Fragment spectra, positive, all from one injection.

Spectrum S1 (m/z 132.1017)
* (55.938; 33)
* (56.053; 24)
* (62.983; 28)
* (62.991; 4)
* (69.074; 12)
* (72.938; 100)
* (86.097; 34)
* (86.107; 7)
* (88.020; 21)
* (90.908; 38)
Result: Likely formula C6H13NO2 ([M+H]+, ion C6H14NO2+). Some main peaks are unassigned, so the spectrum may be mixed. Elutes at 5.6 min.

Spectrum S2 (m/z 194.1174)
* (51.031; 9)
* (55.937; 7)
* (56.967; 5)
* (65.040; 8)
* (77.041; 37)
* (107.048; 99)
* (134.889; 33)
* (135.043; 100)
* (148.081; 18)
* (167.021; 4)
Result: Tentative composition C11H16NO2+. The call may need more than this one scan. Some main peaks are unassigned, so the spectrum may be mixed. Elutes at 5.6 min.

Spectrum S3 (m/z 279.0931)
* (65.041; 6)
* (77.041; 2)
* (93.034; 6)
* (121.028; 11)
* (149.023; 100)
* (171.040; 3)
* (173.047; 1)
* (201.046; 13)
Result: The ion is C18H16OP+. Some main peaks are unassigned, so the spectrum may be mixed. Elutes at 5.6 min.

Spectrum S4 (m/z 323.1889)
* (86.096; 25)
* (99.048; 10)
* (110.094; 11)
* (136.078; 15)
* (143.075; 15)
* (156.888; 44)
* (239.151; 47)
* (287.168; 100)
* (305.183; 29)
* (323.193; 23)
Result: Tentative composition C14H28NO7+. The selected precursor is its M+1 isotope peak. Elutes at 5.7 min.

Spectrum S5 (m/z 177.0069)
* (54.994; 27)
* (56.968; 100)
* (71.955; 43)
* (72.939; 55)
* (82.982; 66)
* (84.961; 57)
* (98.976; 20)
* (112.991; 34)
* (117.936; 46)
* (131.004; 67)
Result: Reads as inorganic or metal-containing ion. Confidence 0.80. Elutes at 5.7 min.

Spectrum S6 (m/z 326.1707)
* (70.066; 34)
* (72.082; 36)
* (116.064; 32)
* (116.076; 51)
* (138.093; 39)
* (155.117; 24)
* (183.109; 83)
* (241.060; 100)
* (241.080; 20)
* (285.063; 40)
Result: The ion is C15H24N3O5+. This scan alone may not settle the call. Elutes at 5.7 min.

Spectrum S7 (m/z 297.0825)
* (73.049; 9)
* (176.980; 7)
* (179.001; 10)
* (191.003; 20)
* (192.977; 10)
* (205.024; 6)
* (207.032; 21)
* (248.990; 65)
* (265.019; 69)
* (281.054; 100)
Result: Reads as siloxane background ion. Confidence 0.95. Elutes at 5.7 min.

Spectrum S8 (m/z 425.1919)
* (70.070; 6)
* (128.063; 8)
* (198.095; 31)
* (204.101; 14) (C12H14NO2+)
* (228.101; 15) (C14H14NO2+)
* (263.142; 47) (C19H19O+)
* (264.127; 63) (C17H16N2O+•)
* (341.131; 9)
* (341.160; 27) (C17H25O7+ loss of C3H4N2O)
* (389.169; 100) (C20H25N2O6+ loss of 2 H2O)
Result: Likely formula C20H28N2O8 ([M+H]+, ion C20H29N2O8+). Likely class: Carboxylic acids and derivatives. This scan alone may not settle the call. Confidence 0.75. Elutes at 5.7 min.
Structure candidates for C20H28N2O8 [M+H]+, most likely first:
- O=C(CNC(Cc1ccccc1)C(=O)N1CCCC1C(=O)O)C(O)C(O)C(O)CO (in silico): 0.12
- O=C(O)C1CCCN1C(=O)C(Cc1ccccc1)NCC1(O)OC(CO)C(O)C1O (in silico): 0.05
- none of these: 0.83

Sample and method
Source given for the study: vinegar
Instrument: Agilent 5977B,  TripleTOF5600
Material: commercial vinegar
Dataset: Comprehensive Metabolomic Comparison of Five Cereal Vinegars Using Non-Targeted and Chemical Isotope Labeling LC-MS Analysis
